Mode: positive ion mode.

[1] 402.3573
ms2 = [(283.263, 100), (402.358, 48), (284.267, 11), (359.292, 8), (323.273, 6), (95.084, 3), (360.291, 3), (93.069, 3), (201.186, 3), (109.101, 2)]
Tentatively 2-hexadecanoyloxyethyl-bis(2-hydroxyethyl)-methylazanium, CCCCCCCCCCCCCCCC(=O)OCC[N+](C)(CCO)CCO or a related isomer (C23H48NO4, [M]+). Retention time: 5.2 min.
Candidates, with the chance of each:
  2-hexadecanoyloxyethyl-bis(2-hydroxyethyl)-methylazanium, CCCCCCCCCCCCCCCC(=O)OCC[N+](C)(CCO)CCO as [M]+: 0.67
  2-[2-[2-(methylamino)ethoxy]ethoxy]ethyl hexadecanoate, CCCCCCCCCCCCCCCC(=O)OCCOCCOCCNC as [M+H]+: 0.05
  something else: 0.28
Fragment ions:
  402.358 C23H48NO4+ precursor
  283.263 C18H35O2+

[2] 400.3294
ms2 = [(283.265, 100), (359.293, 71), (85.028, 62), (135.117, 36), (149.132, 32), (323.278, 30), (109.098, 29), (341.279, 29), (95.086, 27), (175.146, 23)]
Ion formula probably C27H43O2+. The selected precursor is its M+1 isotope peak. Retention time: 5.3 min.

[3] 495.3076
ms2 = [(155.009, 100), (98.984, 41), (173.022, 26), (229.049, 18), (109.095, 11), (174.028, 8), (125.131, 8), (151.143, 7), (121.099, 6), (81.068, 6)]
Ion formula probably C24H48O8P+. Retention time: 5.3 min.
Fragment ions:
  155.009 C3H8O5P+
  125.131 C9H17+
  121.099 C9H13+
  98.984 H4O4P+
  81.068 C6H9+

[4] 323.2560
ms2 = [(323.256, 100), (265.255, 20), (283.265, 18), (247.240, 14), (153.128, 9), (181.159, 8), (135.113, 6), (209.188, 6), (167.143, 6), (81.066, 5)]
Ion formula probably C18H36NaO3+. Retention time: 5.5 min.

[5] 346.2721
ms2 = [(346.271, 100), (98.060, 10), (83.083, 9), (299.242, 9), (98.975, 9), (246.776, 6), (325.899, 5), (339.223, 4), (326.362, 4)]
The ion is C20H37NNaO2+. This ion alone may not settle the call. Retention time: 5.5 min.

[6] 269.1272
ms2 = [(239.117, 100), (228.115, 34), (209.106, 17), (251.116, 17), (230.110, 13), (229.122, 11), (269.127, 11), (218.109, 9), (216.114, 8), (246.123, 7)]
Ion C16H17N2O2+, likely [M+H]+ of C16H16N2O2; structure open. This scan alone may not settle the call. Retention time: 5.6 min.
Fragment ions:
  269.127 C16H17N2O2+ precursor
  251.116 C16H15N2O+
  239.117 C15H15N2O+
  229.122 C15H17O2+
  209.106 C14H13N2+

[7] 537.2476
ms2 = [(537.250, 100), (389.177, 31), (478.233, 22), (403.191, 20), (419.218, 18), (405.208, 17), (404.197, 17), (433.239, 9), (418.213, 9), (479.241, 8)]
Ion formula probably C32H33N4O4+. This scan alone may not settle the call. Retention time: 5.6 min.
Candidates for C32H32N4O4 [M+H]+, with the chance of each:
  CCC1=C(C)C2=CC3=NC(=CC4=NC(=CC5=NC(=CC1=N2)C(C)=C5)C(C)=C4CCC(=O)O)C(CCC(=O)O)=C3C: 0.11
  CCC1=C(C)C2=CC3=NC(=CC4=NC(=CC5=NC(=CC1=N2)C(C)=C5CC)C(C)=C4C(=O)O)C(CCC(=O)O)=C3C: 0.03
  CCC1=C(C)C2=CC3=NC(=CC4=NC(=CC5=NC(=CC1=N2)C(C)=C5C(=O)O)C(C)=C4CC)C(CCC(=O)O)=C3C: 0.03
  something else: 0.83
Fragment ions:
  537.250 C32H33N4O4+ precursor
  479.241 C30H31N4O2+
  433.239 C29H29N4+
  405.208 C27H25N4+
  389.177 C26H21N4+

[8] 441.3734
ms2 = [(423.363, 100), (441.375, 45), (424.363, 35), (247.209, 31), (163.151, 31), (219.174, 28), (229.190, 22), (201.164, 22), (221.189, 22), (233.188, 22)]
Tentatively Soyaspongenol C, CC1(C)C=CC2(C)CCC3(C)C(=CCC4C5(C)CCC(O)C(C)(CO)C5CCC43C)C2C1 or a related isomer (C30H48O2, [M+H]+). Likely class: Prenol lipids. Retention time: 5.7 min.
Candidates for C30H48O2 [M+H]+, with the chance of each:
  Soyaspongenol C, CC1(C)C=CC2(C)CCC3(C)C(=CCC4C5(C)CCC(O)C(C)(CO)C5CCC43C)C2C1: 0.26
  CC1(C)CCC23CCC4(C)C(CCC5C6(C)CC(=O)CC(C)(C)C6CCC54C)C2C1OC3: 0.11
  allobetulone, CC1(C)CCC23CCC4(C)C(CCC5C6(C)CCC(=O)C(C)(C)C6CCC54C)C2C1OC3: 0.08
  something else: 0.55
Fragment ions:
  423.363 C30H47O+
  233.188 C16H25O+
  221.189 C15H25O+
  219.174 C15H23O+
  201.164 C15H21+

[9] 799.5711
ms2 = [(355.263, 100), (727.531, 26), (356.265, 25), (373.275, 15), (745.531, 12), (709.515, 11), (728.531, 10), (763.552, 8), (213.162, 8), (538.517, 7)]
Tentatively CC(CCC(=O)OC1CCC2(C)C(C1)CC(O)C1C2CC(O)C2(C)C(C(C)CCC(=O)O)CCC12)C1CCC2C3C(O)CC4CC(O)CCC4(C)C3CC(O)C12C or a related isomer (C48H78O9, [M+H]+). Retention time: 5.8 min.
Candidates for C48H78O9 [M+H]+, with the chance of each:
  CC(CCC(=O)OC1CCC2(C)C(C1)CC(O)C1C2CC(O)C2(C)C(C(C)CCC(=O)O)CCC12)C1CCC2C3C(O)CC4CC(O)CCC4(C)C3CC(O)C12C: 0.29
  CC(CCC(=O)OC(=O)CCC(C)C1CCC2C3C(O)CC4CC(O)CCC4(C)C3CC(O)C12C)C1CCC2C3C(O)CC4CC(O)CCC4(C)C3CC(O)C12C: 0.07
  something else: 0.64
Fragment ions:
  763.552 C48H75O7+
  745.531 C48H73O6+
  727.531 C48H71O5+
  355.263 C24H35O2+
  213.162 C16H21+

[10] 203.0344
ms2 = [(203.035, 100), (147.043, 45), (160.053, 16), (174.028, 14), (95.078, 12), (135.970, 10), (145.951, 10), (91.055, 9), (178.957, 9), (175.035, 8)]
Ion C11H7O4+, likely [M+H]+ of C11H6O4; structure open. Retention time: 5.8 min.

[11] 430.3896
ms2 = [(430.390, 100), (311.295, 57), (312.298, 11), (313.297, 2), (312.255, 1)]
Tentatively bis(2-hydroxyethyl)-methyl-(2-octadecanoyloxyethyl)azanium, CCCCCCCCCCCCCCCCCC(=O)OCC[N+](C)(CCO)CCO or a related isomer (C25H52NO4, [M]+). Retention time: 5.9 min.
Candidates, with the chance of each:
  bis(2-hydroxyethyl)-methyl-(2-octadecanoyloxyethyl)azanium, CCCCCCCCCCCCCCCCCC(=O)OCC[N+](C)(CCO)CCO as [M]+: 0.62
  2-(2-prop-2-enoxyethoxy)ethyl octadecanoate, C=CCOCCOCCOC(=O)CCCCCCCCCCCCCCCCC as [M+NH4]+: 0.04
  2-[2-[2-(methylamino)ethoxy]ethoxy]ethyl octadecanoate, CCCCCCCCCCCCCCCCCC(=O)OCCOCCOCCNC as [M+H]+: 0.03
  something else: 0.31
Fragment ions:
  430.390 C25H52NO4+ precursor
  311.295 C20H39O2+

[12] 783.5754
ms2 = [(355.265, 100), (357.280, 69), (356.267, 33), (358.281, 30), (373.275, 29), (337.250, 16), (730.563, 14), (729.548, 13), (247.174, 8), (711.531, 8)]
Ion formula probably C48H79O8+. This scan alone may not settle the call. Retention time: 5.9 min.

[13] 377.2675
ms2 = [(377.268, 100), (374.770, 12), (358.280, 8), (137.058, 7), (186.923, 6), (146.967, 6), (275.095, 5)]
Ion formula probably C23H37O4+. This scan alone may not settle the call. Retention time: 6.0 min.

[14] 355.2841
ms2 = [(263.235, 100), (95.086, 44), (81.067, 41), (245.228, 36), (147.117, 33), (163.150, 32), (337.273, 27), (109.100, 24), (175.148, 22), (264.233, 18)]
Probably MG 18:2, C21H38O4, as [M+H]+. This scan alone may not settle the call. Retention time: 6.0 min.
Fragment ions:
  337.273 C21H37O3+
  263.235 C18H31O+
  175.148 C13H19+
  147.117 C11H15+
  109.100 C8H13+
  95.086 C7H11+

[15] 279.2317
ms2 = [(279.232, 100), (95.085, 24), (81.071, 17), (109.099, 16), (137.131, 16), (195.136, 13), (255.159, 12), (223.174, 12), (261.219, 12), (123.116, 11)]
The ion is C18H31O2+. Retention time: 6.0 min.

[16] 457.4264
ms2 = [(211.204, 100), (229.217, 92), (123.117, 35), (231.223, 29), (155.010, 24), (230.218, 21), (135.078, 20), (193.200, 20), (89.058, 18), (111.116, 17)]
Possibly a dimer of the ion at 229.217. Low-mass fragments fit 123.117 C9H15+, 111.116 C8H15+, 89.058 C4H9O2+. Possible markers: 89.058 (polyethylene glycol unit). Retention time: 6.1 min.

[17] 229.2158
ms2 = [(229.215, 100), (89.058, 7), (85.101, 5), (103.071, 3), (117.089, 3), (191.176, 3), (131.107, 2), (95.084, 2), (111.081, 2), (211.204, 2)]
The ion is C14H29O2+. Retention time: 6.1 min.

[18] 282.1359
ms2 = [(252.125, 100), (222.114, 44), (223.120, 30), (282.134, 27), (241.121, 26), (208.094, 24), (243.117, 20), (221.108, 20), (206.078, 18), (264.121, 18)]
Neutral losses: CH2O to 252.125, C2H4O2 to 222.114. Retention time: 6.3 min.

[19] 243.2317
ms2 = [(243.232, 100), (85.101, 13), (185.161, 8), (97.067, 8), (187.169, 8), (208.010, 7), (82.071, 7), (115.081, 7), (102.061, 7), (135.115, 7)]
Ion formula probably C15H31O2+. Retention time: 6.4 min.

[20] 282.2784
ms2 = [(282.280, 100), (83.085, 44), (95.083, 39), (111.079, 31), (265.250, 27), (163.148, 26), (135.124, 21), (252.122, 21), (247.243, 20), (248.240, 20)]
Ion C18H36NO+, likely [M+H]+ of C18H35NO; structure open. Some main peaks are unassigned, so the spectrum may be mixed. Retention time: 6.4 min.

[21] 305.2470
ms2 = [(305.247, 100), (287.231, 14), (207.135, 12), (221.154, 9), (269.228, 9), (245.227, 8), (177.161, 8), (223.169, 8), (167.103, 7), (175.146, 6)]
The ion is C20H33O2+. Retention time: 6.4 min.

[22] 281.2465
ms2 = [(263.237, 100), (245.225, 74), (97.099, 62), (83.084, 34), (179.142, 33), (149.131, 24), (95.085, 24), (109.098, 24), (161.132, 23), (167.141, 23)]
Ion C18H33O2+, likely [M+H]+ of C18H32O2; structure open. Likely class: Fatty Acyls. Retention time: 6.5 min.
Fragment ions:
  263.237 C18H31O+
  245.225 C18H29+
  179.142 C12H19O+
  167.141 C11H19O+
  149.131 C11H17+
  95.085 C7H11+
  83.084 C6H11+

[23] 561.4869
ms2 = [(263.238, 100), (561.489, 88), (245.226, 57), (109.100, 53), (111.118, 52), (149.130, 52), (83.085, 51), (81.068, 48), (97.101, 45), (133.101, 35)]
Ion formula probably C36H65O4+. Retention time: 6.5 min.
Fragment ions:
  561.489 C36H65O4+ precursor
  263.238 C18H31O+
  245.226 C18H29+
  133.101 C10H13+
  109.100 C8H13+
  97.101 C7H13+
  83.085 C6H11+
  81.068 C6H9+

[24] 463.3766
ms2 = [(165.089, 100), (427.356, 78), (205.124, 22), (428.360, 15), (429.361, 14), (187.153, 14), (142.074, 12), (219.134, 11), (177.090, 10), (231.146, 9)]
Ion formula probably C29H51O4+. Retention time: 6.7 min.
Fragment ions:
  427.356 C29H47O2+
  177.090 C11H13O2+
  165.089 C10H13O2+

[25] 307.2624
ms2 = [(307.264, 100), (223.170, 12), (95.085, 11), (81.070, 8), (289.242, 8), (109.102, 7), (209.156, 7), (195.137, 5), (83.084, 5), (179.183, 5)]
The ion is C20H35O2+. Retention time: 6.8 min.

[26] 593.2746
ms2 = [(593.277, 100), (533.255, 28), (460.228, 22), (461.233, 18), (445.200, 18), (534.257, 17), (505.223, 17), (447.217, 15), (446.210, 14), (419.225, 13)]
Ion formula probably C35H37N4O5+. Retention time: 6.8 min.
Fragment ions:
  593.277 C35H37N4O5+ precursor
  533.255 C33H33N4O3+
  505.223 C31H29N4O3+
  461.233 C30H29N4O+
  460.228 C32H30NO2+
  447.217 C29H27N4O+
  446.210 C31H28NO2+

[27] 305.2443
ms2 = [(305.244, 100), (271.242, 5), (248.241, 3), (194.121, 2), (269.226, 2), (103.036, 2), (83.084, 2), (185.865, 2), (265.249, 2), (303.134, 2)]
The ion is C18H34NaO2+. This ion alone may not settle the call. Retention time: 7.0 min.

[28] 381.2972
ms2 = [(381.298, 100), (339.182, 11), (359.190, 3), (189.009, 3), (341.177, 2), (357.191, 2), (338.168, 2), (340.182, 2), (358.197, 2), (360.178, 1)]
The ion is C21H42NaO4+. This ion alone may not settle the call. Retention time: 7.1 min.

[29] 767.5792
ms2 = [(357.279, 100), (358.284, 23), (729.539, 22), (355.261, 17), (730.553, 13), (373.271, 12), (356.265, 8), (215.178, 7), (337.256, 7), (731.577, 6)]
Ion C48H79O7+, likely [M+H]+ of C48H78O7; structure open. Likely class: Steroids and steroid derivatives. Retention time: 7.2 min.
Candidates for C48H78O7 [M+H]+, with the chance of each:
  CC(CCC(=O)OC1CCC2(C)C(CCC3C2CC(O)C2(C)C(C(C)CCC(=O)O)CCC32)C1)C1CCC2C3CCC4CC(O)CCC4(C)C3CC(O)C12C: 0.10
  CC(CCC(=O)OC(=O)CCC(C)C1CCC2C3C(O)CC4CC(O)CCC4(C)C3CCC12C)C1CCC2C3C(O)CC4CC(O)CCC4(C)C3CCC12C: 0.04
  something else: 0.86
Fragment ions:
  373.271 C24H37O3+
  357.279 C24H37O2+
  355.261 C24H35O2+
  337.256 C17H37O6+
  215.178 C16H23+

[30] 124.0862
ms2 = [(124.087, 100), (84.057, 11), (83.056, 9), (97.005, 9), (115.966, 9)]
Ion formula probably C6H10N3+. Retention time: 7.2 min.

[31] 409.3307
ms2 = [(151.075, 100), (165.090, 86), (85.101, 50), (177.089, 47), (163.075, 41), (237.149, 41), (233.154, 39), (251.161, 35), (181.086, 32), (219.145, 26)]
Candidate ion formulas, none certain: C25H45O4+ (score 0.69, explains 74%). Top candidate: [M+H]+ of C25H44O4. Under C25H45O4+: main product ions: 251.161 C15H23O3+, 237.149 C14H21O3+, 181.086 C10H13O3+, 177.089 C11H13O2+, 165.090 C10H13O2+, 163.075 C10H11O2+, 151.075 C9H11O2+, 85.101 C6H13+. Retention time: 7.2 min.

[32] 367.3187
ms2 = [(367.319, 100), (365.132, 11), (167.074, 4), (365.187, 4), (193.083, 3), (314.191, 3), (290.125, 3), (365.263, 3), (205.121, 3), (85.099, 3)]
The ion is C21H44NaO3+. This ion alone may not settle the call. Retention time: 7.6 min.

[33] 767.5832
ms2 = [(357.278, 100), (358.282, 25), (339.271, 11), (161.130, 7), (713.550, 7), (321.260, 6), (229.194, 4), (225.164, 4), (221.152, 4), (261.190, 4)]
Tentatively CC(CCC(=O)OC1CCC2(C)C(CCC3C2CC(O)C2(C)C(C(C)CCC(=O)O)CCC32)C1)C1CCC2C3CCC4CC(O)CCC4(C)C3CC(O)C12C or a related isomer (C48H78O7, [M+H]+). Likely class: Steroids and steroid derivatives. Retention time: 7.6 min.
Candidates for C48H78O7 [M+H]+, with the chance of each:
  CC(CCC(=O)OC1CCC2(C)C(C1)CC(O)C1C2CCC2(C)C(C(C)CCC(=O)O)CCC12)C1CCC2C3C(O)CC4CC(O)CCC4(C)C3CCC12C: 0.12
  CC(CCC(=O)OC1CCC2(C)C(CCC3C2CC(O)C2(C)C(C(C)CCC(=O)O)CCC32)C1)C1CCC2C3CCC4CC(O)CCC4(C)C3CC(O)C12C: 0.08
  CC(CCC(=O)O)C1CCC2C3C(O)CC4CC(OC(=O)CCC(C)C5CCC6C7CCC8CC(O)CCC8(C)C7CC(O)C56C)CCC4(C)C3CCC12C: 0.03
  CC(CCC(=O)OC1CCC2(C)C(C1)CC(O)C1C2CCC2(C)C(C(C)CCC(=O)O)CCC12)C1CCC2C3CC(O)C4CC(O)CCC4(C)C3CCC12C: 0.03
  CC(CCC(=O)OC1CC2CC(O)CCC2(C)C2CCC3(C)C(C(C)CCC(=O)O)CCC3C12)C1CCC2C3C(O)CC4CC(O)CCC4(C)C3CCC12C: 0.03
  something else: 0.71
Fragment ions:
  713.550 C48H73O4+
  357.278 C24H37O2+
  321.260 C17H37O5+
  229.194 C17H25+
  225.164 C17H21+
  221.152 C14H21O2+
  161.130 C12H17+

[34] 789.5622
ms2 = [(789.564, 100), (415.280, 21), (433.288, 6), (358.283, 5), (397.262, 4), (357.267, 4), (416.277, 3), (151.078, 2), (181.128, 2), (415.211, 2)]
Ion formula probably C48H78NaO7+. Retention time: 7.7 min.
Fragment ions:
  789.564 C48H78NaO7+ precursor
  415.211 C24H31O6+

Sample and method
Source: Homo sapiens
Instrument: maXis
Extract: methanol-water (1:1)
Material: feces
Method: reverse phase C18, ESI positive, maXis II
Clinical group: healthy
Project: twin study
Repository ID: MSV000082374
